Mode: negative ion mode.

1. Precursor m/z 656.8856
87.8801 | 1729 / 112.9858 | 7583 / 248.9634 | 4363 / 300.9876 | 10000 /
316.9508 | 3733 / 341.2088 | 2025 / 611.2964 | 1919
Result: Reads as inorganic or metal-containing ion. Confidence 0.80. RT = 9.5 min Energy setting: 40.

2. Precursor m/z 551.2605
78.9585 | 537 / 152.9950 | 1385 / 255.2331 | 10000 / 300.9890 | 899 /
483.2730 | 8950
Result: Ion formula probably C23H45NaO11P-. This ion alone may not settle the call. RT = 9.5 min Energy setting: 40.

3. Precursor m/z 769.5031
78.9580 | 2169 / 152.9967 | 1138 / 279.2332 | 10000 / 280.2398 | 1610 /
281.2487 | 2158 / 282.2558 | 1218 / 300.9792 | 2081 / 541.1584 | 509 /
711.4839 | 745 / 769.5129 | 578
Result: Ion formula probably C42H74O10P-. A better scan would help confirm this. RT = 9.5 min Energy setting: 40.

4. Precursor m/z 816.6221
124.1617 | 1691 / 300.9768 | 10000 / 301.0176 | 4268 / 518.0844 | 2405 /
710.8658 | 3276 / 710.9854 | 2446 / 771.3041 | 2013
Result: Ion formula probably C45H86NO11-. This ion alone may not settle the call. Much of the strong signal is not assigned to this ion. RT = 9.5 min Energy setting: 40.

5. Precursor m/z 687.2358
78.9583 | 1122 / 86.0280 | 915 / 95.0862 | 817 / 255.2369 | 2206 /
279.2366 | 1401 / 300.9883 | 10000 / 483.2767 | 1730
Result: Ranked ion formulas (unconfirmed): C31H45O13P2- (score 0.15, explains 85%). RT = 9.5 min Energy setting: 40.

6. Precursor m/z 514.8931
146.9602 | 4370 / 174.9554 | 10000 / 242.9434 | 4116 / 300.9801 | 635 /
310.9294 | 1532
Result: Reads as inorganic or metal-containing ion. Confidence 0.80. RT = 9.5 min Energy setting: 40.

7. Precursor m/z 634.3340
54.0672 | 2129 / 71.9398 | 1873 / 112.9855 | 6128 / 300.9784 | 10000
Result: Ion formula probably C28H54NNaO11P-. This ion alone may not settle the call. RT = 9.5 min Energy setting: 40.

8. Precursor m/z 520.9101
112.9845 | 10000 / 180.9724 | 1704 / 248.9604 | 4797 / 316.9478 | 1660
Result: Reads as inorganic or metal-containing ion. Confidence 0.80. RT = 9.5 min Energy setting: 40.

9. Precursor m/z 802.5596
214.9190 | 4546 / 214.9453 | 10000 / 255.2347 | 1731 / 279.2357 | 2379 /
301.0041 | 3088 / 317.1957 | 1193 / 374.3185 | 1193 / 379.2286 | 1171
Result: Likely the lipid PC 34:2 (C42H80NO8P, [M+HCOO]-). RT = 9.5 min Energy setting: 40.

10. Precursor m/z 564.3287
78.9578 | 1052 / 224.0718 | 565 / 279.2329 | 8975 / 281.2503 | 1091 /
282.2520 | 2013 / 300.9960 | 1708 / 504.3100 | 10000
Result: Composition C27H51NO9P-; not identified further. A better scan would help confirm this. RT = 9.5 min Energy setting: 40.

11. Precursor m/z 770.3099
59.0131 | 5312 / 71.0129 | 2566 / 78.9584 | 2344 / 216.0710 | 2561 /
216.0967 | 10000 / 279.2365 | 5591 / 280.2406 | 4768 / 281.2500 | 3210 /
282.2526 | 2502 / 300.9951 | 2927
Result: No annotation. The spectrum may be mixed. RT = 9.5 min Energy setting: 40.

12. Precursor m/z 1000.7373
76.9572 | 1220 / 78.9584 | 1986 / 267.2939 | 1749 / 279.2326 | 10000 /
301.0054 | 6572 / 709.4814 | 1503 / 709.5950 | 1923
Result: Ion formula probably C59H103NO9P-. RT = 9.6 min Energy setting: 40.

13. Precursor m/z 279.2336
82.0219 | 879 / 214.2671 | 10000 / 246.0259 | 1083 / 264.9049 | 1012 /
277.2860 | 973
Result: Ion formula probably C18H31O2-. A better scan would help confirm this. Much of the strong signal is not assigned to this ion. RT = 9.6 min Energy setting: 40.

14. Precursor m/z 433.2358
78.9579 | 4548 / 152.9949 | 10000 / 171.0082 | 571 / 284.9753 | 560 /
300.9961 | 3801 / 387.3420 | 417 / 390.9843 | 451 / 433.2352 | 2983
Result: Likely the lipid LPA 18:2 (C21H39O7P, [M-H]-). Confidence 0.85. RT = 9.6 min Energy setting: 40.

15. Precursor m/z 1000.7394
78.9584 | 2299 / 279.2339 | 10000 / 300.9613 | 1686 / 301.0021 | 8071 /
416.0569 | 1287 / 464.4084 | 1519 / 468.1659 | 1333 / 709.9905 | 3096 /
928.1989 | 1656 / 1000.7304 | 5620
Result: Ion formula probably C59H103NO9P-. RT = 9.6 min Energy setting: 40.

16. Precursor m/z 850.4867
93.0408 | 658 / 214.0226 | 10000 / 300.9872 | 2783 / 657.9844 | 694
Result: A weak lead: PS 36:4, C42H74NO10P, [M-H+HCOONa]-. This ion alone may not settle the call. Confidence 0.51. RT = 9.6 min Energy setting: 40.

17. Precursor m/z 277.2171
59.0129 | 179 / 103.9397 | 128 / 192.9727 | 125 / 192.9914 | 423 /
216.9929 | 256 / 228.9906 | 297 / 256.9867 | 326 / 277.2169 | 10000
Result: Ion formula probably C18H29O2-. A better scan would help confirm this. RT = 9.6 min Energy setting: 40.

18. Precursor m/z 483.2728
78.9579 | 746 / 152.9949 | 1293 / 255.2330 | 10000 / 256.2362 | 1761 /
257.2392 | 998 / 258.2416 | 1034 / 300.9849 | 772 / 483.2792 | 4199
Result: Ion formula probably C22H44O9P-. A better scan would help confirm this. RT = 9.6 min Energy setting: 40.

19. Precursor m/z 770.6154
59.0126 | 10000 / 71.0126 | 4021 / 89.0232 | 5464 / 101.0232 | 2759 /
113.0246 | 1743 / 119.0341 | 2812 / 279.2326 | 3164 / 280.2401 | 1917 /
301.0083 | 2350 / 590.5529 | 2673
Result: A weak lead: HexCer 38:1;O3, C44H85NO9, [M-H]-. A better scan would help confirm this. Confidence 0.69. RT = 9.6 min Energy setting: 40.

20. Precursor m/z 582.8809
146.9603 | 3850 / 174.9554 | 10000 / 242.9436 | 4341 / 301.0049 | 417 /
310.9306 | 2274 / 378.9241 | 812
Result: Reads as inorganic or metal-containing ion. Confidence 0.80. RT = 9.6 min Energy setting: 40.

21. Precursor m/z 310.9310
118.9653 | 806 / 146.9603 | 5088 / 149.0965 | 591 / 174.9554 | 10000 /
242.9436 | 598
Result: Reads as inorganic or metal-containing ion. Confidence 0.80. RT = 9.6 min Energy setting: 40.

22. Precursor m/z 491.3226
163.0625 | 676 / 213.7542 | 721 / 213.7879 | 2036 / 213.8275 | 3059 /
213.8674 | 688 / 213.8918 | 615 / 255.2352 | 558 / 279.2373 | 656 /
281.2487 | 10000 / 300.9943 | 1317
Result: Ion formula probably C25H47O9-. RT = 9.6 min Energy setting: 40.

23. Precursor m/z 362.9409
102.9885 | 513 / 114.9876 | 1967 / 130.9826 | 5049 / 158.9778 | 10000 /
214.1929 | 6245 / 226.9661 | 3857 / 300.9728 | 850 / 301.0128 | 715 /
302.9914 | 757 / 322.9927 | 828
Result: Reads as inorganic or metal-containing ion. Confidence 0.80. RT = 9.6 min Energy setting: 40.

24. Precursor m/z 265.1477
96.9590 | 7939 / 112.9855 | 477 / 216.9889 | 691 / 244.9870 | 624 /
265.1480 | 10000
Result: Ranked ion formulas (unconfirmed): C12H25O4S- (score 0.38, explains 38%). RT = 9.6 min Energy setting: 40.

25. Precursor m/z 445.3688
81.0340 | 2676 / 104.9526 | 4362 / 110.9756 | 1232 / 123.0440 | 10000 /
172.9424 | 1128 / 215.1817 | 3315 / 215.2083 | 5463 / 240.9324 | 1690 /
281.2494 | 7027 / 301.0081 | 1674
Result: Ion formula probably C29H49O3-. The spectrum may be mixed. RT = 9.6 min Energy setting: 40.

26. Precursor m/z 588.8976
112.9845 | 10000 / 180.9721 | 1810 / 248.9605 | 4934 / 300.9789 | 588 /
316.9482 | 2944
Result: Reads as inorganic or metal-containing ion. Confidence 0.80. RT = 9.6 min Energy setting: 40.

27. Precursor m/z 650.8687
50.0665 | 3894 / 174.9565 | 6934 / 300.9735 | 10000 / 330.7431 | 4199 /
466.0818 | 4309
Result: Reads as inorganic or metal-containing ion. Confidence 0.65. RT = 9.6 min Energy setting: 40.

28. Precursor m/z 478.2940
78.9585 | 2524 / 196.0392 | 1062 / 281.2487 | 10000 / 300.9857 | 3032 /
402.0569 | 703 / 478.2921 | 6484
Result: Composition C23H45NO7P-; not identified further. RT = 9.6 min Energy setting: 40.

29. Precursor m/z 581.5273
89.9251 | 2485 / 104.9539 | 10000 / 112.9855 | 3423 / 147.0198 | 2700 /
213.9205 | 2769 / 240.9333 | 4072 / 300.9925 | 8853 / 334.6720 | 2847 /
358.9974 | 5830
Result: Reads as inorganic or metal-containing ion. Confidence 0.80. RT = 9.6 min Energy setting: 40.

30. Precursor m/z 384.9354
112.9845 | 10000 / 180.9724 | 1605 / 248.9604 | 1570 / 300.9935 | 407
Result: Likely salt cluster ion: C6O6F9Na2-. Confidence 0.96. RT = 9.6 min Energy setting: 40.

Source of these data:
Organism: Triticum aestivum
MS platform: Thermo Q Exactive HF-X Orbitrap
Study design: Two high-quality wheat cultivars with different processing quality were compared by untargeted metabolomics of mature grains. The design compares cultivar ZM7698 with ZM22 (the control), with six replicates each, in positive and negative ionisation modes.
Strain: Zhengmai 7698
Material: grain
Extract: 80% methanol
Method: negative polarity, C18
Sample metadata: sample source: wheat grains
Dataset: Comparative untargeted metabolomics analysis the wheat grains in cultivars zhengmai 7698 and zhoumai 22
